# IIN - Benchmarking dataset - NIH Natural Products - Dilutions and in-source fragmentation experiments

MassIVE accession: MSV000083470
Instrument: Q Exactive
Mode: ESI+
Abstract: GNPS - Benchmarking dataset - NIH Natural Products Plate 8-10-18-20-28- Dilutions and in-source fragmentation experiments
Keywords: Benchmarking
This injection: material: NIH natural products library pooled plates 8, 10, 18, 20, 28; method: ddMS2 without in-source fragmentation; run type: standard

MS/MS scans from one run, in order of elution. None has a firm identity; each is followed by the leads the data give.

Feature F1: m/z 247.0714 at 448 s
intense [>30%]	124.0869, 247.0711 [precursor]
moderate [5-30%]	132.0447 [C8H6NO+], 133.0284 [C8H5O2+], 146.0602 [C9H8NO+], 148.0394 [C8H6NO2+ (C4H5NO2 lost)], 161.0232 [C9H5O3+ (C3H6N2O lost)], 162.0550 [C9H8NO2+ (C3H3NO2 lost)], 173.0236, 176.0341 [C9H6NO3+ (C3H5NO lost)], 190.0496 [C10H8NO3+ (C2H3NO lost)], 194.0451 [C9H8NO4+ (C3H3N lost)], 201.0656 [C11H9N2O2+ (CH2O2 lost)], 219.0764 [C11H11N2O3+ (CO lost)], 230.0685 [C12H10N2O3+•]
faint [<5%]	66.0021, 87.0554, 90.9764, 105.0334, 147.0435, 148.0869, 160.0399, 164.0342, 165.1129, 171.0391, 174.0791, 178.0493, 188.0345, 191.0807, 192.0296, 205.0594, 218.0681, 229.0622
Annotation: Ion formula probably C12H11N2O4+.

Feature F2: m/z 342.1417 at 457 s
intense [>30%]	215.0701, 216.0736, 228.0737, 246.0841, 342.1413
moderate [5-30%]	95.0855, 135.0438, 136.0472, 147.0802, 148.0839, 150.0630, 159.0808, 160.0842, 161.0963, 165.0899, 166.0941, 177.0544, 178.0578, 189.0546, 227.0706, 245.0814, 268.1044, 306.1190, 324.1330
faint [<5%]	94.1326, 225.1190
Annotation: Composition C20H21O5+; not identified further. What was isolated is the M+1 isotope of that ion.

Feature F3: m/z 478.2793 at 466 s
intense [>30%]	384.1936 [C23H28O5+•], 415.2112 [C24H31O6+ (C2H9NO lost)]
moderate [5-30%]	328.1299, 342.1457, 346.1409 [C19H22O6+•], 353.1744, 359.1489, 369.1703, 373.1650, 400.1875 [C23H28O6+•]
faint [<5%]	247.0958, 313.7370, 332.1240, 347.1508, 358.1398
Annotation: [M+NH4]+ of C26H36O7; best candidate, uncertain: Marlignan J, CCOC1c2cc(OC)c(OC)c(OC)c2-c2c(cc(OC)c(OC)c2OC)CC(C)C1C. Likely class: Tannins.
Candidates for C26H36O7 [M+NH4]+, with the chance of each: Marlignan J, CCOC1c2cc(OC)c(OC)c(OC)c2-c2c(cc(OC)c(OC)c2OC)CC(C)C1C (62%) | something else (38%)

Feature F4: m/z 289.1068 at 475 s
intense [>30%]	289.1068 [precursor]
moderate [5-30%]	90.9766, 220.9341, 243.0649 [C14H11O4+ (C2H6O lost)], 257.0804 [C15H13O4+ (CH4O lost)], 259.0598 [C14H11O5+ (C2H6 lost)], 274.0833 [C15H14O5+•]
faint [<5%]	228.0791, 229.0500 [C13H9O4+ (C3H8O lost)], 231.0659 [C13H11O4+ (C3H6O lost)], 241.0501 [C14H9O4+ (C2H8O lost)], 242.0572 [C14H10O4+•], 245.0812, 259.0954 [C15H15O4+ (CH2O lost)], 271.0942, 273.0773
Annotation: [M+H]+ of C16H16O5; best candidate, uncertain: 5,10-dimethoxy-2,2-dimethylpyrano[3,2-g]chromen-8-one, COc1c2c(c(OC)c3oc(=O)ccc13)OC(C)(C)C=C2. Likely class: Coumarins and derivatives.
Candidates for C16H16O5 [M+H]+, with the chance of each: 5,10-dimethoxy-2,2-dimethylpyrano[3,2-g]chromen-8-one, COc1c2c(c(OC)c3oc(=O)ccc13)OC(C)(C)C=C2 (54%) | something else (46%)

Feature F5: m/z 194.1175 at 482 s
intense [>30%]	135.0440 [C8H7O2+ (C3H9N lost)], 194.1175 [precursor]
moderate [5-30%]	58.0656 [C3H8N+]
faint [<5%]	59.0733, 107.0491, 176.0223
Annotation: [M]+ of C11H16NO2; best candidate, uncertain: (4-carboxyphenyl)methyl-trimethylazanium, C[N+](C)(C)Cc1ccc(C(=O)O)cc1.
Candidates for C11H16NO2 [M]+, with the chance of each: (4-carboxyphenyl)methyl-trimethylazanium, C[N+](C)(C)Cc1ccc(C(=O)O)cc1 (58%) | (3-carboxyphenyl)methyl-trimethylazanium, C[N+](C)(C)Cc1cccc(C(=O)O)c1 (6%) | something else (36%)

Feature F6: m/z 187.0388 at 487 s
intense [>30%]	187.0389 [precursor]
moderate [5-30%]	117.0698, 131.0491 [C9H7O+ (C2O2 lost)], 145.1011, 159.0442 [C10H7O2+ (CO lost)]
faint [<5%]	77.9792, 84.9598, 85.1068, 102.9697, 115.0546 [C9H7+ (C2O3 lost)], 119.0858, 126.0530, 131.0855, 134.0127, 143.0492 [C10H7O+ (CO2 lost)], 143.0854, 144.0948, 158.1087, 159.0073, 159.1165, 172.1254, 177.0180
Annotation: [M+H]+ of C11H6O3; a weak lead is angelicin, O=c1ccc2ccc3occc3c2o1 or something close to it.
Candidates for C11H6O3 [M+H]+, with the chance of each: Psoralen, O=c1ccc2cc3ccoc3cc2o1 (16%) | angelicin, O=c1ccc2ccc3occc3c2o1 (10%) | Pseudoisopsoralen, O=c1ccc2ccc3ccoc3c2o1 (9%) | pyrano[3,2-b][1]benzofuran-2-one, O=c1ccc2oc3ccccc3c2o1 (5%) | furo[2,3-g]chromen-6-one, O=c1ccc2cc3occc3cc2o1 (4%) | something else (56%)

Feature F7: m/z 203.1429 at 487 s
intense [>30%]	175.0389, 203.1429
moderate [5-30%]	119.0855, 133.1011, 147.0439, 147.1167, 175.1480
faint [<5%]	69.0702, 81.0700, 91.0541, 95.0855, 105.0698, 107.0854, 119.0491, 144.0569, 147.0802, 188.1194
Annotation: Ion formula probably C14H19O+.

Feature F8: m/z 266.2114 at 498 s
intense [>30%]	266.2114 [precursor]
moderate [5-30%]	57.0703 [C4H9+], 67.0545 [C5H7+], 79.0544 [C6H7+], 81.0335 [C5H5O+], 81.0701 [C6H9+], 91.0542 [C7H7+], 93.0699 [C7H9+], 95.0491 [C6H7O+], 105.0698 [C8H9+], 147.1168 [C11H15+], 175.1122, 193.1224 [C12H17O2+ (C4H11N lost)]
faint [<5%]	55.0547 [C4H7+], 57.0600, 69.0702 [C5H9+], 74.0965 [C4H12N+], 83.0489 [C5H7O+], 107.0494 [C7H7O+], 107.0856 [C8H11+], 111.0808 [C7H11O+], 119.0855 [C9H11+], 120.0369, 121.1013 [C9H13+], 133.1009 [C10H13+], 157.1007
Annotation: Ion C16H28NO2+, likely [M+H]+ of C16H27NO2; structure open.

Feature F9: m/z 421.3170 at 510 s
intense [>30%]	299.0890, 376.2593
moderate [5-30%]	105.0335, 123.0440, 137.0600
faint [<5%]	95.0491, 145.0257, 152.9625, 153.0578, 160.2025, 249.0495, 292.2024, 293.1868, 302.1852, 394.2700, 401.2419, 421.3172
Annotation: Neutral losses: C2H7N to 376.2593. Fragments with one fitting formula: 137.0600 C8H9O2+, 123.0440 C7H7O2+.

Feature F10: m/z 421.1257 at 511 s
intense [>30%]	299.0891 [C15H16NaO5+], 376.2595, 421.1255 [precursor]
moderate [5-30%]	105.0335 [C7H5O+], 123.0438 [C7H7O2+], 137.0596 [C8H9O2+]
faint [<5%]	76.9402, 95.0491 [C6H7O+], 114.0380, 221.0517, 336.8136
Annotation: Composition C22H22NaO7+; not identified further. Likely class: Benzene and substituted derivatives.

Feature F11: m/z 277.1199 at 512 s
intense [>30%]	157.0623 [C9H10NaO+], 277.1197 [precursor]
moderate [5-30%]	93.0699 [C7H9+], 95.0853 [C7H11+], 107.0854 [C8H11+], 121.1010 [C9H13+], 135.1170 [C10H15+], 149.1324
faint [<5%]	62.9462, 67.0545 [C5H7+], 67.8894, 69.0700, 70.9892, 75.9363, 79.0544 [C6H7+], 81.0700 [C6H9+], 105.0696 [C8H9+], 107.8976, 109.0648 [C7H9O+], 109.1006 [C8H13+], 119.0855 [C9H11+], 123.0162, 123.1157, 125.0950, 133.1008 [C10H13+], 147.1164, 173.1319, 185.1325, 235.1687, 241.1958, 241.8379, 259.2082
Annotation: [M+Na]+ of C17H18O2; best candidate, uncertain: 1-Pentanone, 3-hydroxy-1,5-diphenyl-, O=C(CC(O)CCc1ccccc1)c1ccccc1. This ion alone may not settle the call.

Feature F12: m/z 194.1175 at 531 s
intense [>30%]	135.0439 [C8H7O2+ (C3H9N lost)], 194.1174 [precursor]
moderate [5-30%]	58.0656 [C3H8N+]
faint [<5%]	59.0733, 84.9679, 107.0490 [C7H7O+ (C4H9NO lost)]
Annotation: [M]+ of C11H16NO2; best candidate, uncertain: (4-carboxyphenyl)methyl-trimethylazanium, C[N+](C)(C)Cc1ccc(C(=O)O)cc1.
Candidates for C11H16NO2 [M]+, with the chance of each: (4-carboxyphenyl)methyl-trimethylazanium, C[N+](C)(C)Cc1ccc(C(=O)O)cc1 (58%) | (3-carboxyphenyl)methyl-trimethylazanium, C[N+](C)(C)Cc1cccc(C(=O)O)c1 (6%) | something else (36%)

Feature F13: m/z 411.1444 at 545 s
intense [>30%]	193.0493 [C10H9O4+]
moderate [5-30%]	183.0654 [C9H11O4+], 211.0602 [C10H11O5+], 229.0862 [C14H13O3+], 365.1377 [C22H21O5+ (CH2O2 lost)], 411.1435 [precursor]
faint [<5%]	63.0093, 65.0974, 96.8848, 155.0697, 167.0694, 201.0895, 341.9944, 365.0979, 384.0576, 393.1313
Annotation: [M+H]+ of C23H22O7; best candidate, uncertain: Tephrosin, COc1cc2c(cc1OC)C1(O)C(=O)c3ccc4c(c3OC1CO2)C=CC(C)(C)O4.
Candidates for C23H22O7 [M+H]+, with the chance of each: Tephrosin, COc1cc2c(cc1OC)C1(O)C(=O)c3ccc4c(c3OC1CO2)C=CC(C)(C)O4 (55%) | [IIN-based: Match], C=C(C)C1Cc2c(ccc3c2OC2COc4cc(OC)c(OC)cc4C2(O)C3=O)O1 (19%) | COc1cc2c(cc1OC)C1(O)C(=O)c3ccc4c(c3OC1CO2)C(C)(C)C=CO4 (10%) | Sarcolobine, COc1cc2c(cc1OC)C1(O)C(=O)c3ccc4c(c3OC1CO2)C1C(O4)C1(C)C (9%) | something else (7%)

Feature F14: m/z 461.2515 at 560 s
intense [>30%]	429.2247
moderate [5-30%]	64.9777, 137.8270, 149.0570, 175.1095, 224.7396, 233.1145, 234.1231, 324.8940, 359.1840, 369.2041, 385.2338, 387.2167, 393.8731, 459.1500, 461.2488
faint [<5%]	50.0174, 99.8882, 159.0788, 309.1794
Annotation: Ranked ion formulas (unconfirmed): C24H38NaO7+ (61% of fragment height). Neutral losses: CH4O to 429.2247.

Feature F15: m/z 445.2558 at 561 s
intense [>30%]	385.2338 [C22H34NaO4+ (C2H4O2 lost)], 445.2551 [precursor]
moderate [5-30%]	149.0564 [C7H10NaO2+], 157.1027, 234.1213, 325.2116
faint [<5%]	56.9285, 67.0059, 83.0852 [C6H11+], 96.8873, 214.0913
Annotation: Ion C24H38NaO6+, likely [M+Na]+ of C24H38O6; structure open.
Candidates for C24H38O6 [M+Na]+, with the chance of each: C=C1CC2OC(C3C(C(C)C)CCC(C)(OC(C)=O)C23)C(C)(OC(C)=O)CCC1O (18%) | C=C1CCCC(C)(OC(C)=O)C2OC(C1)C1C2C(C(C)C)C(O)CC1(C)OC(C)=O (in silico) (6%) | hirsutalin O, C=C1CC2OC(C3C(C(C)C)CCC(C)(OC(C)=O)C23)C(C)(O)CCC1OC(C)=O (5%) | something else (71%)

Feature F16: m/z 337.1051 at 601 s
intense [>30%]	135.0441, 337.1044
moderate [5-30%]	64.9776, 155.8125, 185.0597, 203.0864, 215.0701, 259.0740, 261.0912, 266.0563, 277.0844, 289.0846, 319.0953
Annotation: Neutral losses: H2O to 319.0953, C2H4O2 to 277.0844.
